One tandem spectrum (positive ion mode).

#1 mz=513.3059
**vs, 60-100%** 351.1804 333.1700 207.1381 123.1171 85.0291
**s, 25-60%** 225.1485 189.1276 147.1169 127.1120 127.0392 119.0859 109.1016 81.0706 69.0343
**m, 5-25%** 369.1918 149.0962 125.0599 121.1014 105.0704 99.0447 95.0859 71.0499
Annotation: Best ion formula, uncertain: C27H45O9+. CE 27.5.
Peak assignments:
- 369.1918 = C19H29O7+
- 351.1804 = C19H27O6+
- 225.1485 = C13H21O3+
- 207.1381 = C13H19O2+
- 189.1276 = C13H17O+
- 149.0962 = C10H13O+
- 147.1169 = C11H15+
- 127.1120 = C8H15O+
- 127.0392 = C6H7O3+
- 125.0599 = C7H9O2+
- 123.1171 = C9H15+
- 121.1014 = C9H13+
- 119.0859 = C9H11+
- 109.1016 = C8H13+
- 105.0704 = C8H9+
- 99.0447 = C5H7O2+
- 95.0859 = C7H11+
- 85.0291 = C4H5O2+
- 81.0706 = C6H9+
- 71.0499 = C4H7O+
- 69.0343 = C4H5O+

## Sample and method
Source given for the study: Punica granatum
Instrument: Q Exactive
Title: Reference metabolome of Punica granatum, several tissues, redundant spectra removed
